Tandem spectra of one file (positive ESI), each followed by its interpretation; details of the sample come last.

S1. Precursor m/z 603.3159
70.0660 : 63 = C4H8N+
72.0816 : 5 = C4H10N+
136.0761 : 16 = C8H10NO+
147.0769 : 29 = C5H11N2O3+
169.1341 : 21 = C9H17N2O+
197.1291 : 20 = C10H17N2O2+
227.1036 : 8 = C10H15N2O4+
233.1288 : 8 = C13H17N2O2+
244.1298 : 100 = C10H18N3O4+
261.1243 : 7 = C14H17N2O3+
407.1932 : 5 = C19H27N4O6+
603.3161 : 15 = precursor
Call: [M+H]+ of C29H42N6O8; a weak lead is CC(C)C(N)C(=O)N1CCCC1C(=O)NC(Cc1ccc(O)cc1)C(=O)N1CCCC1C(=O)NC(CCC(N)=O)C(=O)O or something close to it. Confidence 0.53. Retention time: 8.5 min.
Possible structures for C29H42N6O8 [M+H]+ (probability): CC(C)C(N)C(=O)N1CCCC1C(=O)NC(Cc1ccc(O)cc1)C(=O)N1CCCC1C(=O)NC(CCC(N)=O)C(=O)O, p=0.46; not listed, p=0.54

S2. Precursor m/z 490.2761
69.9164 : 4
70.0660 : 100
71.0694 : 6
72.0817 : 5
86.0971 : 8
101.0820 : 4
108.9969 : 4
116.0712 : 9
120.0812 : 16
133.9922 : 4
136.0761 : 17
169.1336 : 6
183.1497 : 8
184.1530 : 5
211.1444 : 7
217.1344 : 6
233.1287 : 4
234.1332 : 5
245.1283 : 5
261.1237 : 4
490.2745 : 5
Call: Low-mass fragments fit 136.0761 C8H10NO+, 120.0812 C8H10N+, 116.0712 C5H10NO2+, 86.0971 C5H12N+. Commonly read as 136.0761 (tyrosine immonium), 120.0812 (phenylalanine immonium), though other structures fit. Retention time: 8.5 min.

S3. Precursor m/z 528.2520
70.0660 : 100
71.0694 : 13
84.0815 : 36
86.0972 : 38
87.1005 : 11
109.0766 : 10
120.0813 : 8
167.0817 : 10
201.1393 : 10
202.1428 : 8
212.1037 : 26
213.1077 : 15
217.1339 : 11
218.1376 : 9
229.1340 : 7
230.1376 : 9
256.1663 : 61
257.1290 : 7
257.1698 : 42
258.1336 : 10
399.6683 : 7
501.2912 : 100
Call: Low-mass fragments fit 120.0813 C8H10N+, 109.0766 C6H9N2+, 86.0972 C5H12N+, 84.0815 C5H10N+. Commonly read as 86.0972 (leucine or isoleucine immonium), 84.0815 (lysine or pipecolate immonium), though other structures fit. Retention time: 8.5 min.

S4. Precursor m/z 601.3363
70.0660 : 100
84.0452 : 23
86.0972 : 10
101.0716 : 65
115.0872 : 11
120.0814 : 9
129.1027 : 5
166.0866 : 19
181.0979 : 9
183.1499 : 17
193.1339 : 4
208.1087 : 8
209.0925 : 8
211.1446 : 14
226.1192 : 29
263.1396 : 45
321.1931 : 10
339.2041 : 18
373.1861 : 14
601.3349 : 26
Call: Low-mass fragments fit 120.0814 C8H10N+, 115.0872 C5H11N2O+, 101.0716 C4H9N2O+, 86.0972 C5H12N+, 84.0452 C4H6NO+. Commonly read as 84.0452 (glutamate or glutamine fragment), though other structures fit. Retention time: 8.6 min.

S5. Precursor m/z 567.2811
70.0660 : 100 = C4H8N+
73.0151 : 6
101.0717 : 9 = C4H9N2O+
120.8811 : 7
154.8967 : 7
207.2390 : 6
215.8107 : 6
219.9233 : 6
226.1188 : 9 = C10H16N3O3+
229.1550 : 7 = C11H21N2O3+
243.9682 : 7
284.3530 : 7
311.1374 : 13
320.8053 : 7
322.9041 : 7
340.3534 : 8
357.1440 : 24 = C17H22N2NaO5+
454.1961 : 57 = C22H29N3NaO6+
463.8938 : 7
505.8439 : 7
567.2798 : 65 = precursor
Call: Ion formula probably C28H40N4NaO7+. This ion alone may not settle the call. Confidence 0.78. Retention time: 8.6 min.

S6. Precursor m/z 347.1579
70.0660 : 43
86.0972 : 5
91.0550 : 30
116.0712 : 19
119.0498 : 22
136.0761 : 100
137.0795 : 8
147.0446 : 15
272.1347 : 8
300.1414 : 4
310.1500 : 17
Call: Low-mass fragments fit 136.0761 C8H10NO+, 116.0712 C5H10NO2+, 91.0550 C7H7+, 86.0972 C5H12N+. Commonly read as 136.0761 (tyrosine immonium), 91.0550 (benzyl or tropylium), though other structures fit. Retention time: 8.7 min.

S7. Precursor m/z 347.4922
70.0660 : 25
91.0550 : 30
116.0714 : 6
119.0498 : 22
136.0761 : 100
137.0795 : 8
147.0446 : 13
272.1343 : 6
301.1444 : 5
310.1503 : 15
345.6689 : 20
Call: Low-mass fragments fit 136.0761 C8H10NO+, 116.0714 C5H10NO2+, 91.0550 C7H7+. Commonly read as 136.0761 (tyrosine immonium), 91.0550 (benzyl or tropylium), though other structures fit. Retention time: 8.7 min.

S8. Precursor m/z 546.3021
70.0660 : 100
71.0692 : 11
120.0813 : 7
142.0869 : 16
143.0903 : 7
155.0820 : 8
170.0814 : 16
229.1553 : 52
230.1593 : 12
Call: Composition C28H41N4O7+; not identified further. What was isolated is the M+1 isotope of that ion. Confidence 0.95. Retention time: 8.7 min.

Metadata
Organism: Pseudomonas putida
MS platform: Q Exactive
Preparation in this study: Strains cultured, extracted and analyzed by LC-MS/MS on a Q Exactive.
Study design: Soil bacterial isolates from a citizen-science antibiotic discovery project were grown and extracted for LC-MS/MS. The dataset was used to mine non-ribosomal peptides by matching spectra to genomes. Runs are one per strain plus blanks or controls, with no treatment groups.
Strain: NA-1
Dataset: Tiny Earth JGI strains Batch 1
